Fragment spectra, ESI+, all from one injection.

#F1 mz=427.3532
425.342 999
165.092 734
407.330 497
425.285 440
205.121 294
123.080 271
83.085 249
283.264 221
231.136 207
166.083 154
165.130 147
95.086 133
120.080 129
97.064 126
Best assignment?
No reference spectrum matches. No formula scored well. Fragments with one fitting formula: 95.086 C7H11+, 83.085 C6H11+. It comes off at 6.1 min.

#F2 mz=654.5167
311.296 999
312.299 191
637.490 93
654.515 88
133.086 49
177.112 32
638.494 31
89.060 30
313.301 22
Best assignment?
[M+NH4]+ of C34H68O10; probably CCCCCCCCCCCCCCCCCC(=O)OCCOCCOCCOCCOCCOCCOCCOCCO or a near isomer. It comes off at 6.4 min.
Possible structures for C34H68O10 [M+NH4]+ (probability): CCCCCCCCCCCCCCCCCC(=O)OCCOCCOCCOCCOCCOCCOCCOCCO 0.73; none of these 0.27
Peak assignments: 654.515 C34H72NO10+ (precursor); 637.490 C34H69O10+ loss of NH3; 311.296 C20H39O2+

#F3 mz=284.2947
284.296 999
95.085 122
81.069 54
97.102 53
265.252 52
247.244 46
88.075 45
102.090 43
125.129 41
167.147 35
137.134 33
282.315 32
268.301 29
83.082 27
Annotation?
Ion formula C18H38NO+; adduct and structure open. It comes off at 6.6 min.

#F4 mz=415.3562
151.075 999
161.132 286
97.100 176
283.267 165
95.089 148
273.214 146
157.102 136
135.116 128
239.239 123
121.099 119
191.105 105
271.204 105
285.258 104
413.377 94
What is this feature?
Ion formula probably C28H47O2+. It comes off at 6.7 min.
Possible structures for C28H46O2 [M+H]+ (probability): dehydro-gamma-tocopherol, Cc1c(O)cc2c(c1C)OC(C)(CCCC(C)CCCC(C)CCCC(C)C)C=C2 0.20; CC(=CCCC1(C)CCc2cc(O)c(C)c(C)c2O1)CCCC(C)CCCC(C)C 0.04; none of these 0.76
Peak assignments: 285.258 C21H33+ loss of C7H14O2; 271.204 C19H27O+ loss of C9H20O; 191.105 C12H15O2+; 161.132 C12H17+; 157.102 C12H13+; 151.075 C9H11O2+; 135.116 C10H15+

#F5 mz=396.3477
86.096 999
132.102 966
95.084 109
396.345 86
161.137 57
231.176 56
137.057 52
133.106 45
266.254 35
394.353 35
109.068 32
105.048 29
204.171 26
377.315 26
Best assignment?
C24H46NO3+; most likely C24H45NO3 as [M+H]+. No structure assigned. Class: Carboxylic acids and derivatives. A better scan would help confirm this. It comes off at 6.3 min.
Peak assignments: 396.345 C24H46NO3+ (precursor); 132.102 C6H14NO2+; 86.096 C5H12N+

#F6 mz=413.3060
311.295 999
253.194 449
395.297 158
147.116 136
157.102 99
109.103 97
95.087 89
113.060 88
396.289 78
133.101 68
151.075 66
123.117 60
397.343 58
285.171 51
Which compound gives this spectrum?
Ion formula C27H41O3+; adduct and structure open. It comes off at 6.9 min.

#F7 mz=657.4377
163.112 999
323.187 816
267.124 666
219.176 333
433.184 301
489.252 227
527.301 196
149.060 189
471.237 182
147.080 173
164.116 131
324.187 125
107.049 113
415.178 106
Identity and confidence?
Tentatively CC(C)(C)c1cc(CCC(=O)OCC(CO)(CO)COC(=O)CCc2cc(C(C)(C)C)c(O)c(C(C)(C)C)c2)cc(C(C)(C)C)c1O (C39H60O8, [M+H]+). It comes off at 5.9 min.
Possible structures for C39H60O8 [M+H]+ (probability): CC(C)(C)c1cc(CCC(=O)OCC(CO)(CO)COC(=O)CCc2cc(C(C)(C)C)c(O)c(C(C)(C)C)c2)cc(C(C)(C)C)c1O 0.62; CC(C)(C)c1cc(CCC(=O)OCC(C)(COC(=O)CCc2cc(C(C)(C)C)c(O)c(C(C)(C)C)c2)C(O)O)cc(C(C)(C)C)c1O 0.07; none of these 0.31
Peak assignments: 527.301 C31H43O7+ loss of C8H18O; 471.237 C27H35O7+ loss of C12H26O; 433.184 C23H29O8+; 324.187 C25H24+•; 323.187 C18H27O5+; 163.112 C11H15O+; 149.060 C9H9O2+; 147.080 C10H11O+; 107.049 C7H7O+

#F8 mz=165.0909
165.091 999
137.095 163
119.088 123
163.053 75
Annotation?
Ion formula probably C10H13O2+. It comes off at 7.0 min.

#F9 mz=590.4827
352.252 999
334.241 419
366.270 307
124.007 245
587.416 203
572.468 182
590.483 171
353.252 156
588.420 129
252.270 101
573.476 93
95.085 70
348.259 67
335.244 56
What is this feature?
C33H68NO5S+; most likely C33H67NO5S as [M+H]+. No structure assigned. It comes off at 6.0 min.
Possible structures for C33H67NO5S [M+H]+ (probability): 2-(hexadecanoylamino)-3-hydroxyheptadecane-1-sulfonic acid, CCCCCCCCCCCCCCCC(=O)NC(CS(=O)(=O)O)C(O)CCCCCCCCCCCCCC 0.18; none of these 0.82
Peak assignments: 590.483 C33H68NO5S+ (precursor); 572.468 C33H66NO4S+ loss of H2O; 352.252 C17H38NO4S+; 334.241 C17H36NO3S+; 124.007 C2H6NO3S+; 95.085 C7H11+

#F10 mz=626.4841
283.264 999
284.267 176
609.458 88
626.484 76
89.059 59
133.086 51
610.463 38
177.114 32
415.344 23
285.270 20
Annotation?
Tentatively CCCCCCCCCCCCCCCC(=O)OCCOCCOCCOCCOCCOCCOCCOCCO or a related isomer (C32H64O10, [M+NH4]+). It comes off at 5.8 min.
Possible structures for C32H64O10 [M+NH4]+ (probability): CCCCCCCCCCCCCCCC(=O)OCCOCCOCCOCCOCCOCCOCCOCCO 0.69; none of these 0.31
Peak assignments: 626.484 C32H68NO10+ (precursor); 609.458 C32H65O10+ loss of NH3; 283.264 C18H35O2+; 133.086 C6H13O3+; 89.059 C4H9O2+

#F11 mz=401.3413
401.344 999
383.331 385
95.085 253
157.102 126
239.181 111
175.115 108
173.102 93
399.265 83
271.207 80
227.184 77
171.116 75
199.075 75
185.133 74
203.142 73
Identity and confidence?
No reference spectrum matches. No formula scored well. Mass differences fit H2O to 383.331. Fragments with one fitting formula: 171.116 C13H15+, 95.085 C7H11+. It comes off at 7.0 min.

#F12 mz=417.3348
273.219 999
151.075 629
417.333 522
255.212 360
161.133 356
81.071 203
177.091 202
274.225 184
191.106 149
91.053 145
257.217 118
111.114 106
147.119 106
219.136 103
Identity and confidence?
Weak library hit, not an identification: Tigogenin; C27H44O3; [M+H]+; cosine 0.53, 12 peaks. Ranked ion formulas (unconfirmed): C27H45O3+ (49% of fragment height). Fragments with one fitting formula: 161.133 C12H17+. It comes off at 6.8 min.

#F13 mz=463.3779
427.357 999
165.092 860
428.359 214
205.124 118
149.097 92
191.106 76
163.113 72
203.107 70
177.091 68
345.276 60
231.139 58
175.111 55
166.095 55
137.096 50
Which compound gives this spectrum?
Tentatively Cc1c(C)c2c(c(C)c1O)CCC(C)(CCCC(C)CCCC(C)(O)CCCC(C)(C)O)O2 or a related isomer (C29H50O4, [M+H]+). It comes off at 6.0 min.
Possible structures for C29H50O4 [M+H]+ (probability): Cc1c(C)c2c(c(C)c1O)CCC(C)(CCCC(C)CCCC(C)(O)CCCC(C)(C)O)O2 0.37; CC1=C(C)C(=O)C(CCC(C)(O)CCCC(C)CCCC(C)CCCC(C)(C)O)=C(C)C1=O 0.10; Cc1c(C)c2c(c(C)c1O)CCC(C)(CCCC(C)CC(O)CC(C)CCCC(C)(C)O)O2 0.09; Cc1c(C)c2c(c(C)c1O)CC(O)C(C)(CCCC(C)CCCC(C)CCCC(C)CO)O2 (in silico) 0.04; none of these 0.40
Peak assignments: 427.357 C29H47O2+ loss of 2 H2O; 203.107 C13H15O2+; 191.106 C12H15O2+; 177.091 C11H13O2+; 165.092 C10H13O2+; 137.096 C9H13O+

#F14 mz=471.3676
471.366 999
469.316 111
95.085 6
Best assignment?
Ion formula probably C25H52NaO6+. Another ion of the same compound would help confirm this. It comes off at 6.0 min.

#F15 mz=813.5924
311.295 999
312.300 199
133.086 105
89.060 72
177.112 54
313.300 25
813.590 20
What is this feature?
Tentatively CCCCCCCCCCCCCCCCCC(=O)OCCOCCOCCOCCOCCOCCOCCOCCOCCOCCOCCOCCO or a related isomer (C42H84O14, [M+H]+). It comes off at 6.2 min.
Possible structures for C42H84O14 [M+H]+ (probability): CCCCCCCCCCCCCCCCCC(=O)OCCOCCOCCOCCOCCOCCOCCOCCOCCOCCOCCOCCO 0.68; none of these 0.32
Peak assignments: 813.590 C42H85O14+ (precursor); 311.295 C20H39O2+; 177.112 C8H17O4+; 133.086 C6H13O3+; 89.060 C4H9O2+

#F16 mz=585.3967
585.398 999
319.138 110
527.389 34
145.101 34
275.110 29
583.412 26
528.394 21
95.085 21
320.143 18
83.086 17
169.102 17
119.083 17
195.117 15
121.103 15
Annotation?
Tentatively CCCCCCCCCCCCCCCCCC(=O)OCCOCCOCCOCCOCCOCC(=O)O or a related isomer (C30H58O9, [M+Na]+). A better scan would help confirm this. It comes off at 6.6 min.
Possible structures for C30H58O9 [M+Na]+ (probability): CCCCCCCCCCCCCCCCCC(=O)OCCOCCOCCOCCOCCOCC(=O)O 0.68; none of these 0.32
Peak assignments: 585.398 C30H58NaO9+ (precursor); 527.389 C28H56NaO7+ loss of C2H2O2; 275.110 C10H20NaO7+; 195.117 C15H15+; 169.102 C13H13+; 145.101 C11H13+; 95.085 C7H11+; 83.086 C6H11+

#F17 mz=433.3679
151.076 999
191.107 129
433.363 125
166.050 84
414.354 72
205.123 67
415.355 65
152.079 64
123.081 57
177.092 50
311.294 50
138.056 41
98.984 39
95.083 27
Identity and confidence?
Ion formula probably C28H49O3+. Another ion of the same compound would help confirm this. It comes off at 6.8 min.
Peak assignments: 415.355 C28H47O2+ loss of H2O; 311.294 C20H39O2+ loss of C8H10O; 205.123 C13H17O2+; 191.107 C12H15O2+; 151.076 C9H11O2+; 123.081 C8H11O+

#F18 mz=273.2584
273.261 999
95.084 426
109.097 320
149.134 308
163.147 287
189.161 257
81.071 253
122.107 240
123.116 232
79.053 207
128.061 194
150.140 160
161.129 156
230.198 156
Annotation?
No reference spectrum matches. No formula scored well. Fragments with one fitting formula: 163.147 C12H19+, 123.116 C9H15+, 79.053 C6H7+. It comes off at 6.3 min.

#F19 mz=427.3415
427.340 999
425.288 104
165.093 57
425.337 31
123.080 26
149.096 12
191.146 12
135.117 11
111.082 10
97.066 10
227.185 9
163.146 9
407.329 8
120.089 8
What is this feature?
Ion formula probably C23H48NaO5+. Another ion of the same compound would help confirm this. It comes off at 6.1 min.

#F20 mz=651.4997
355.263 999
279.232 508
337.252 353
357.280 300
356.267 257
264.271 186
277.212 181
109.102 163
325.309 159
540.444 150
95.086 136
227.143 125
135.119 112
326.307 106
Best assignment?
C42H67O5+; most likely C42H66O5 as [M+H]+. No structure assigned. Class: Steroids and steroid derivatives. It comes off at 6.8 min.
Possible structures for C42H66O5 [M+H]+ (probability): CCC=CCC=CCC=CCC=CCCCCC(=O)OC1CCC2(C)C(CCC3C2CC(O)C2(C)C(C(C)CCC(=O)O)CCC32)C1 0.31; none of these 0.69
Peak assignments: 357.280 C24H37O2+; 355.263 C24H35O2+; 337.252 C24H33O+; 325.309 C21H41O2+; 279.232 C18H31O2+; 227.143 C16H19O+; 109.102 C8H13+; 95.086 C7H11+

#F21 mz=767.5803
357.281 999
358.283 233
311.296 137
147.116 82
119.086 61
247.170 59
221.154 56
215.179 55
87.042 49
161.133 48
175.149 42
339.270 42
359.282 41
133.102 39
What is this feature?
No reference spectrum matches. No formula scored well. Fragments with one fitting formula: 147.116 C11H15+, 119.086 C9H11+. It comes off at 6.7 min.

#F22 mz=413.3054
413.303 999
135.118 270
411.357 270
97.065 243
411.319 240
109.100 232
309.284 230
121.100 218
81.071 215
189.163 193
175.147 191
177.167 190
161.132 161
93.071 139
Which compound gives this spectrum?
Ion formula probably C27H41O3+. It comes off at 6.3 min.

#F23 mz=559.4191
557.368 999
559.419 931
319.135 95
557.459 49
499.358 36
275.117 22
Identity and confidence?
Ion formula C29H60NaO8+; adduct and structure open. Another ion of the same compound would help confirm this. It comes off at 5.9 min.

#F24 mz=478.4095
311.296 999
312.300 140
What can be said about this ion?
Ion formula C26H56NO6+; adduct and structure open. Much of the strong signal is not assigned to this ion. It comes off at 6.8 min.

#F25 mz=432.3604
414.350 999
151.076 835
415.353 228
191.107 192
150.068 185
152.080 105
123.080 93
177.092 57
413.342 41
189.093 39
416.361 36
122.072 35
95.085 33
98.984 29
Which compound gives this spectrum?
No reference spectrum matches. Ranked ion formulas (unconfirmed): C26H46N3O2+ (68% of fragment height). Mass differences fit H2O to 414.350. It comes off at 6.7 min.

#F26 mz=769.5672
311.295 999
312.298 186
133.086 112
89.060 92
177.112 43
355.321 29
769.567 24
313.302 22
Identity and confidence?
Tentatively CCCCCCCCCCCCCCCCCC(=O)OCCOCCOCCOCCOCCOCCOCCOCCOCCOCCOCCO or a related isomer (C40H80O13, [M+H]+). It comes off at 6.3 min.
Possible structures for C40H80O13 [M+H]+ (probability): CCCCCCCCCCCCCCCCCC(=O)OCCOCCOCCOCCOCCOCCOCCOCCOCCOCCOCCO 0.67; none of these 0.33
Peak assignments: 769.567 C40H81O13+ (precursor); 311.295 C20H39O2+; 177.112 C8H17O4+; 133.086 C6H13O3+; 89.060 C4H9O2+

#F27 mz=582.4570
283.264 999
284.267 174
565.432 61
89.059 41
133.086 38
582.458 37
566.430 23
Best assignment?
[M+NH4]+ of C30H60O9; probably CCCCCCCCCCCCCCCC(=O)OCCOCCOCCOCCOCCOCCOCCO or a near isomer. Class: Fatty Acyls. It comes off at 5.9 min.
Possible structures for C30H60O9 [M+NH4]+ (probability): CCCCCCCCCCCCCCCC(=O)OCCOCCOCCOCCOCCOCCOCCO 0.75; none of these 0.25
Peak assignments: 582.458 C30H64NO9+ (precursor); 565.432 C30H61O9+ loss of NH3; 283.264 C18H35O2+; 89.059 C4H9O2+

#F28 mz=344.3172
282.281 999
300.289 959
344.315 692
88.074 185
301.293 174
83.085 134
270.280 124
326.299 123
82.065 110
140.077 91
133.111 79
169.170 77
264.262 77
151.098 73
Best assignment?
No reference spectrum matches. No formula scored well. Fragments with one fitting formula: 83.085 C6H11+, 82.065 C5H8N+. It comes off at 5.8 min.

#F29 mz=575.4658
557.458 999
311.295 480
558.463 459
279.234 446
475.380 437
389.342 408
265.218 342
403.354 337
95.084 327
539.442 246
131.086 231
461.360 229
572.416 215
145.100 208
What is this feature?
Ion formula probably C36H63O5+. It comes off at 7.0 min.
Peak assignments: 557.458 C36H61O4+ loss of H2O; 539.442 C36H59O3+ loss of 2 H2O; 475.380 C30H51O4+ loss of C6H12O; 461.360 C29H49O4+ loss of C7H14O; 389.342 C26H45O2+ loss of C10H18O3; 311.295 C20H39O2+; 131.086 C10H11+

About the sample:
Source: Homo sapiens
Acquired on: maXis
Run details: method: RP C18 LC-MS/MS positive, maXis qTOF; material: feces (swab extract); extract: 90% ethanol
Data set: AMG 500 antibiotics 09222016
